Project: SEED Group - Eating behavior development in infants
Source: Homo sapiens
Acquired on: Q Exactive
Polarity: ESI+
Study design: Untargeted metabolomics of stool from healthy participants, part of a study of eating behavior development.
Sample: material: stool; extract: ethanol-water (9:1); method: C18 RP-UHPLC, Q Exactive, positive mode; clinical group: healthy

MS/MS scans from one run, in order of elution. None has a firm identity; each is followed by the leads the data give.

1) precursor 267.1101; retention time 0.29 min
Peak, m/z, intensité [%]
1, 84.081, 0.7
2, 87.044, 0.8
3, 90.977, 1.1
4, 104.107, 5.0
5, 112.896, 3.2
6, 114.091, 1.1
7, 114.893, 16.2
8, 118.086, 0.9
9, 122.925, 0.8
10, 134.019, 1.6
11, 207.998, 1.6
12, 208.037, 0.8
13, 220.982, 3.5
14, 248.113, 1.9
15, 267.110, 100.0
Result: Low-mass fragments fit 118.086 C5H12NO2+, 114.091 C6H12NO+, 104.107 C5H14NO+, 87.044 C4H7O2+.

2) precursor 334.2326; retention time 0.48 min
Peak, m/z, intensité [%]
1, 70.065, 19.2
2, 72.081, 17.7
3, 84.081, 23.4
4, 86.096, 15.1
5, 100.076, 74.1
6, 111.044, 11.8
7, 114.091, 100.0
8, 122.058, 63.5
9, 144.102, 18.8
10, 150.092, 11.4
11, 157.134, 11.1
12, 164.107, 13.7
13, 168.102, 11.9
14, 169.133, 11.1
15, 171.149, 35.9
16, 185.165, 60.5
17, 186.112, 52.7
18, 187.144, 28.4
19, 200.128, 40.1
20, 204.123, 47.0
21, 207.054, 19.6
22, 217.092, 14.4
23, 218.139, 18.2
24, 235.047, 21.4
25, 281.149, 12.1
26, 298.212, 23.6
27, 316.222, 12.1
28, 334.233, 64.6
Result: Candidate ion formulas, none certain: C15H32N3O5+ (score 0.77, explains 89%). Top candidate: [M+H]+ of C15H31N3O5. Assuming C15H32N3O5+: fragment formulas: 185.165 C10H21N2O+, 114.091 C6H12NO+, 100.076 C5H10NO+. Mass differences fit H2O to 316.222, 2 H2O to 298.212.

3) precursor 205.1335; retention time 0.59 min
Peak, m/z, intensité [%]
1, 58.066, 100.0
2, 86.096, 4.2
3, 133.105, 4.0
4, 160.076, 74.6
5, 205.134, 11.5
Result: Main product ions: 160.076 C10H10NO+, 86.096 C5H12N+, 58.066 C3H8N+. Tentatively Bufotenine, CN(C)CCc1c[nH]c2ccc(O)cc12 or a related isomer (C12H16N2O, [M+H]+). Likely class: Indoles and derivatives. Confidence 0.64.
Chance of each structure for C12H16N2O [M+H]+: Bufotenine, CN(C)CCc1c[nH]c2ccc(O)cc12: 0.17 | 2-[2-(dimethylamino)ethyl]-1H-indol-4-ol, CN(C)CCc1cc2c(O)cccc2[nH]1: 0.04 | Psilocin, CN(C)CCc1c[nH]c2cccc(O)c12: 0.04 | none of these: 0.75
